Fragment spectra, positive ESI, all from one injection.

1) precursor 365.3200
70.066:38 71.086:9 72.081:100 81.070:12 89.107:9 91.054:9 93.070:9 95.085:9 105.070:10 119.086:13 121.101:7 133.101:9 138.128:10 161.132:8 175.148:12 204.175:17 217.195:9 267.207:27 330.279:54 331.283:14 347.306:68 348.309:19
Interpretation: Fragments with one fitting formula: 161.132 C12H17+, 138.128 C9H16N+, 119.086 C9H11+, 105.070 C8H9+, 95.085 C7H11+, 93.070 C7H9+, 91.054 C7H7+, 89.107 C4H13N2+, 81.070 C6H9+, 72.081 C4H10N+, 71.086 C5H11+, 70.066 C4H8N+. RT 4.3 min.

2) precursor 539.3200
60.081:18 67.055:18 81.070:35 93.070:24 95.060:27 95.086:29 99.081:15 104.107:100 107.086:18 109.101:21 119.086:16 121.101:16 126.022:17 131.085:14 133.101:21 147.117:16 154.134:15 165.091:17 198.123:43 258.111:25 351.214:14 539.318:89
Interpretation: Fragments with one fitting formula: 147.117 C11H15+, 131.085 C10H11+, 119.086 C9H11+, 109.101 C8H13+, 107.086 C8H11+, 104.107 C5H14NO+, 95.086 C7H11+, 95.060 C5H7N2+, 93.070 C7H9+, 81.070 C6H9+, 67.055 C5H7+, 60.081 C3H10N+. RT 4.3 min.

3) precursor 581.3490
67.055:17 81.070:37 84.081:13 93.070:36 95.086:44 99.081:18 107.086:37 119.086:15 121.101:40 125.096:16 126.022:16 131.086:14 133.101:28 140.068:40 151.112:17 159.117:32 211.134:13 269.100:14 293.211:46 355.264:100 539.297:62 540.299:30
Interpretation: Fragments with one fitting formula: 159.117 C12H15+, 151.112 C10H15O+, 131.086 C10H11+, 125.096 C8H13O+, 119.086 C9H11+, 107.086 C8H11+, 95.086 C7H11+, 93.070 C7H9+, 84.081 C5H10N+, 81.070 C6H9+, 67.055 C5H7+. RT 4.3 min.

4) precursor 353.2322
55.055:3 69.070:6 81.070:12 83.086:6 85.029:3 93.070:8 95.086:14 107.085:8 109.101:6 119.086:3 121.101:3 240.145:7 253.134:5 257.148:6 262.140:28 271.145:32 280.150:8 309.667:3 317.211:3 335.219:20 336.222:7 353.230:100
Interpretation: Likely formula C18H34O5 ([M+Na]+, ion C18H34NaO5+). RT 4.4 min.

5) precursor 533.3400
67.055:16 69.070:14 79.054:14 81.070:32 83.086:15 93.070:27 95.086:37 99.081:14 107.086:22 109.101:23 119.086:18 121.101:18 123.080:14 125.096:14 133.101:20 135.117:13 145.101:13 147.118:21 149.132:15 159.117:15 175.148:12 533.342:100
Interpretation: Tentative formulas, best first: C30H49N2O4S+, score 0.29. Fragments with one fitting formula: 159.117 C12H15+, 149.132 C11H17+, 147.118 C11H15+, 145.101 C11H13+, 135.117 C10H15+, 119.086 C9H11+, 109.101 C8H13+, 107.086 C8H11+, 95.086 C7H11+, 93.070 C7H9+, 83.086 C6H11+, 81.070 C6H9+, 79.054 C6H7+, 69.070 C5H9+, 67.055 C5H7+. RT 4.4 min.

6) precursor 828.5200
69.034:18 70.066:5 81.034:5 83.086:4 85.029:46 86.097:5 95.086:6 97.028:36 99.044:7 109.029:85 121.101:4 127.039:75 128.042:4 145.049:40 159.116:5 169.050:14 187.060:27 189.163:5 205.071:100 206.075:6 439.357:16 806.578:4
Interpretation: Fragments with one fitting formula: 95.086 C7H11+, 85.029 C4H5O2+, 70.066 C4H8N+, 69.034 C4H5O+. RT 4.4 min.

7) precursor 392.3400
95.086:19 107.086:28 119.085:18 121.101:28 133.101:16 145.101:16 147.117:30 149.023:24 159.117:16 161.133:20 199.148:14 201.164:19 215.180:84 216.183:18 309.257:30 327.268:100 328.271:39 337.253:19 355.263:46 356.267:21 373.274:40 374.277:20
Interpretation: Fragments with one fitting formula: 161.133 C12H17+, 159.117 C12H15+, 147.117 C11H15+, 145.101 C11H13+, 119.085 C9H11+, 107.086 C8H11+, 95.086 C7H11+. RT 4.4 min.

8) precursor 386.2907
55.055:5[C4H7+] 60.081:18[C3H10N+] 67.055:13[C5H7+] 69.070:5[C5H9+] 81.070:19[C6H9+] 83.086:22[C6H11+] 85.029:16[C4H5O2+] 93.070:6[C7H9+] 95.086:60[C7H11+] 97.065:5[C6H9O+] 97.101:8[C7H13+] 107.086:5[C8H11+] 109.101:51[C8H13+] 110.105:5 123.117:11[C9H15+] 144.102:5[C7H14NO2+] 165.164:17[C12H21+] 183.174:20[C12H23O+] 311.201:5 323.236:7 369.241:15 386.290:100[C21H40NO5+ precursor]
Interpretation: Likely formula C21H39NO5 ([M+H]+, ion C21H40NO5+). Confidence 0.81. RT 4.5 min.

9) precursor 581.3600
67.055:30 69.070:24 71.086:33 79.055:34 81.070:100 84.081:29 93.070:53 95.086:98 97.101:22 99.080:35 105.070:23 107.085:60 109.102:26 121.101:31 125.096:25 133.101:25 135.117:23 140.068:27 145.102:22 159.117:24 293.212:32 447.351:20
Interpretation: Fragments with one fitting formula: 159.117 C12H15+, 145.102 C11H13+, 135.117 C10H15+, 125.096 C8H13O+, 109.102 C8H13+, 107.085 C8H11+, 105.070 C8H9+, 97.101 C7H13+, 95.086 C7H11+, 93.070 C7H9+, 84.081 C5H10N+, 81.070 C6H9+, 79.055 C6H7+, 71.086 C5H11+, 69.070 C5H9+, 67.055 C5H7+. RT 4.5 min.

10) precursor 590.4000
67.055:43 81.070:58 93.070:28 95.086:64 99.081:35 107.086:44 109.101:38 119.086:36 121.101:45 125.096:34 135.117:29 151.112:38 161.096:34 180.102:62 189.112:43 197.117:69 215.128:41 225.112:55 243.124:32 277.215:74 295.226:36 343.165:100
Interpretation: Tentative formulas, best first: C29H56N3O9+, score 0.24. Fragments with one fitting formula: 151.112 C10H15O+, 135.117 C10H15+, 119.086 C9H11+, 109.101 C8H13+, 107.086 C8H11+, 95.086 C7H11+, 93.070 C7H9+, 81.070 C6H9+, 67.055 C5H7+. RT 4.5 min.

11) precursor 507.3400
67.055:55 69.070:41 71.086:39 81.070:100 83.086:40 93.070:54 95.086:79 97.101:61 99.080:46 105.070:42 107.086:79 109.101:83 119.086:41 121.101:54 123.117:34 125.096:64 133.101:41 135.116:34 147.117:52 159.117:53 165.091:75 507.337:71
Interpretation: Fragments with one fitting formula: 159.117 C12H15+, 147.117 C11H15+, 135.116 C10H15+, 123.117 C9H15+, 119.086 C9H11+, 109.101 C8H13+, 107.086 C8H11+, 105.070 C8H9+, 97.101 C7H13+, 95.086 C7H11+, 93.070 C7H9+, 83.086 C6H11+, 81.070 C6H9+, 71.086 C5H11+, 69.070 C5H9+, 67.055 C5H7+. RT 4.5 min.

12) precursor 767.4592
81.070:22[C6H9+] 95.086:50[C7H11+] 107.085:23[C8H11+] 109.101:47[C8H13+] 121.101:28 133.101:24 135.117:27[C10H15+] 141.018:100[C6H5O4+] 147.117:23[C11H15+] 149.133:29[C11H17+] 161.132:26[C12H17+] 163.149:29[C12H19+] 175.148:31[C13H19+] 177.164:31[C13H21+] 189.164:26[C14H21+] 201.164:26[C15H21+] 203.180:53[C15H23+] 215.180:23[C16H23+] 217.195:31[C16H25+] 423.362:73[C30H47O+] 424.365:25 441.373:61[C30H49O2+]
Interpretation: [M+H]+ of C41H66O13; probably Soyasaponin IV, CC1(C)CC(O)C2(C)CCC3(C)C(=CCC4C5(C)CCC(OC6OC(C(=O)O)C(O)C(O)C6OC6OCC(O)C(O)C6O)C(C)(CO)C5CCC43C)C2C1 or a near isomer. Likely class: Prenol lipids. Confidence 0.89. RT 4.5 min.
Possible structures for C41H66O13 [M+H]+ (probability): Soyasaponin IV, CC1(C)CC(O)C2(C)CCC3(C)C(=CCC4C5(C)CCC(OC6OC(C(=O)O)C(O)C(O)C6OC6OCC(O)C(O)C6O)C(C)(CO)C5CCC43C)C2C1, p=18%; something else, p=82%

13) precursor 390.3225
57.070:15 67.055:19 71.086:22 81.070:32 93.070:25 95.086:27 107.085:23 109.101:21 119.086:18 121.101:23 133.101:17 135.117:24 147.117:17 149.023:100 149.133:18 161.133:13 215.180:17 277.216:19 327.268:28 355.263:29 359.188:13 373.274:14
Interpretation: Fragments with one fitting formula: 161.133 C12H17+, 149.133 C11H17+, 147.117 C11H15+, 135.117 C10H15+, 119.086 C9H11+, 109.101 C8H13+, 107.085 C8H11+, 95.086 C7H11+, 93.070 C7H9+, 81.070 C6H9+, 71.086 C5H11+, 67.055 C5H7+, 57.070 C4H9+. RT 4.5 min.

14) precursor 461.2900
67.055:24[C5H7+] 69.070:21[C5H9+] 81.070:48[C6H9+] 83.086:19[C6H11+] 93.070:34[C7H9+] 95.086:49[C7H11+] 99.044:29[C5H7O2+] 107.086:34[C8H11+] 109.101:39[C8H13+] 119.085:23[C9H11+] 121.101:38 131.085:19[C10H11+] 133.101:36 135.117:25[C10H15+] 145.101:22[C11H13+] 147.117:23[C11H15+] 159.117:22[C12H15+] 161.133:21[C12H17+] 173.133:24[C13H17+] 251.180:41[C19H23+] 269.190:100[C19H25O+ (loss of C8H16O5)] 287.201:53[C19H27O2+ (loss of C8H14O4)]
Interpretation: Likely formula C27H40O6 ([M+H]+, ion C27H41O6+). Likely class: Steroids and steroid derivatives. Confidence 0.85. RT 4.5 min.

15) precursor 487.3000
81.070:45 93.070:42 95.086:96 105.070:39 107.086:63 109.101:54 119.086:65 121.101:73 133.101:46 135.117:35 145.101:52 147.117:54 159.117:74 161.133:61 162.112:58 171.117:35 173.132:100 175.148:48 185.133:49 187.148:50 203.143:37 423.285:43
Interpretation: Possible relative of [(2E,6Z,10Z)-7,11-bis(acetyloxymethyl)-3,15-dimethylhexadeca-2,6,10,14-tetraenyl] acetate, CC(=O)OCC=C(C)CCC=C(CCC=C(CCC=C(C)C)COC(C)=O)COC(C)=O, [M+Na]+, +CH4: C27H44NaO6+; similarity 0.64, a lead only. Tentative formulas, best first: C24H43N2O8+, score 0.16. Neutral losses: CH2O2 + H2O to 423.285. Fragments with one fitting formula: 173.132 C13H17+, 171.117 C13H15+, 161.133 C12H17+, 159.117 C12H15+, 147.117 C11H15+, 145.101 C11H13+, 135.117 C10H15+, 119.086 C9H11+, 109.101 C8H13+, 107.086 C8H11+, 105.070 C8H9+, 95.086 C7H11+, 93.070 C7H9+, 81.070 C6H9+. RT 4.5 min.

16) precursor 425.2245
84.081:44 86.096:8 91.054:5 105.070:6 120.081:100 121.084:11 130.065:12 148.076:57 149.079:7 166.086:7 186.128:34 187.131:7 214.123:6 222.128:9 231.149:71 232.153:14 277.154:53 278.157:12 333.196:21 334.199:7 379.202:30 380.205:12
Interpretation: Fragments with one fitting formula: 130.065 C9H8N+, 120.081 C8H10N+, 105.070 C8H9+, 86.096 C5H12N+, 84.081 C5H10N+. RT 4.6 min.

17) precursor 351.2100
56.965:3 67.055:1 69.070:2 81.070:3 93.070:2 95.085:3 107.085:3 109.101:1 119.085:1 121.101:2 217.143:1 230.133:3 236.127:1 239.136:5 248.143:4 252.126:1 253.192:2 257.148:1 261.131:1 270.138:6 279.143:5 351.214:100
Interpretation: Fragments with one fitting formula: 119.085 C9H11+, 109.101 C8H13+, 107.085 C8H11+, 95.085 C7H11+, 93.070 C7H9+, 81.070 C6H9+, 69.070 C5H9+, 67.055 C5H7+. RT 4.6 min.

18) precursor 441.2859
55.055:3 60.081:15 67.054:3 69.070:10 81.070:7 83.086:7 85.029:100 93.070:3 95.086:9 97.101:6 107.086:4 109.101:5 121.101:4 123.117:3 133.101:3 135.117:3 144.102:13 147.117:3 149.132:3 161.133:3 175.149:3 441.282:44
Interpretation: Tentative formulas, best first: C25H37N4O3+, score 0.12. Fragments with one fitting formula: 109.101 C8H13+, 97.101 C7H13+, 95.086 C7H11+, 85.029 C4H5O2+, 83.086 C6H11+, 81.070 C6H9+, 69.070 C5H9+, 60.081 C3H10N+. RT 4.6 min.

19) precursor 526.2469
67.055:5[C5H7+] 81.070:10[C6H9+] 93.070:5[C7H9+] 95.086:10[C7H11+] 99.080:4[C6H11O+] 107.086:8[C8H11+] 109.101:8[C8H13+] 121.101:5 123.117:6[C9H15+] 126.022:11[C2H8NO3S+] 133.101:6 135.117:4[C10H15+] 140.068:5 147.117:5[C11H15+] 151.076:6[C9H11O2+] 151.112:4[C10H15O+] 159.117:4[C12H15+] 161.132:4[C12H17+] 197.081:100[C10H13O4+] 198.084:10 214.144:4[C11H20NO3+] 237.112:5[C13H17O4+]
Interpretation: Best ion formula, uncertain: C26H40NO8S+. This scan alone may not settle the call. Confidence 0.72. RT 4.6 min.
Possible structures for C26H39NO8S [M+H]+ (probability): COc1c(O)c(C)c(CC=C(C)CCC=C(C)CCC=C(C)C(=O)NCCS(=O)(=O)O)c(O)c1OC (in silico), p=10%; something else, p=90%

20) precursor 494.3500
60.081:22[C3H10N+] 67.055:7[C5H7+] 69.070:7[C5H9+] 71.086:6[C5H11+] 81.070:18[C6H9+] 85.029:100[C4H5O2+] 93.070:8[C7H9+] 95.085:15[C7H11+] 107.085:9[C8H11+] 109.101:15[C8H13+] 121.101:8 123.044:53[C7H7O2+] 123.117:7[C9H15+] 133.101:6 135.117:7[C10H15+] 147.117:6[C11H15+] 165.091:39[C10H13O2+] 205.122:9[C13H17O2+] 333.242:30[C21H33O3+ (loss of C7H15NO3)] 334.246:6 435.273:7[C25H39O6+ (loss of C3H9N)] 494.350:70[C28H48NO6+ precursor]
Interpretation: Likely formula C28H47NO6 ([M+H]+, ion C28H48NO6+). Confidence 0.89. RT 4.6 min.
Possible structures for C28H47NO6 [M+H]+ (probability): C[N+](C)(C)CC(CC(=O)[O-])OC(=O)CCCCCCCCCCCCCCc1cc(O)cc(O)c1 (in silico), p=20%; something else, p=80%

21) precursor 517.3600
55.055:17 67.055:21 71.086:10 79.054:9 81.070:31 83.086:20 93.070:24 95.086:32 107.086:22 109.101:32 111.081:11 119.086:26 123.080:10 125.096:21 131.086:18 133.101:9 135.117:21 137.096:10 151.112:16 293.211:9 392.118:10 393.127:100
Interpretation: Fragments with one fitting formula: 135.117 C10H15+, 131.086 C10H11+, 119.086 C9H11+, 109.101 C8H13+, 107.086 C8H11+, 95.086 C7H11+, 93.070 C7H9+, 83.086 C6H11+, 81.070 C6H9+, 79.054 C6H7+, 71.086 C5H11+, 67.055 C5H7+, 55.055 C4H7+. RT 4.6 min.

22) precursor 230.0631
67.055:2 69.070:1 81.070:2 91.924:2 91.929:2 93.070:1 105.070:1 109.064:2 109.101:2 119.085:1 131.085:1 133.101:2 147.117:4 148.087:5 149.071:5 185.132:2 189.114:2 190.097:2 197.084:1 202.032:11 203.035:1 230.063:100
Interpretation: Best ion formula, uncertain: C13H12NOS+. RT 4.6 min.

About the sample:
Organism: Mus musculus
Acquired on: Q Exactive
Study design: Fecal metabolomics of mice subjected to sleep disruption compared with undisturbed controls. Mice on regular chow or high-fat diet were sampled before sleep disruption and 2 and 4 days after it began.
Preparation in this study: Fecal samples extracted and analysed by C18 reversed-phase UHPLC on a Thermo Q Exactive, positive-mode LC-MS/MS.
Sample metadata: material: feces; time: before sleep disruption; latitude and longitude as deposited: 42.06 N, 87.67 W; strain: C57BL/6N; method: C18 RP UHPLC, Q Exactive, positive mode; treatment: control (no sleep disruption); medium: regular chow diet
Data set: ONR MouseStudy
MassIVE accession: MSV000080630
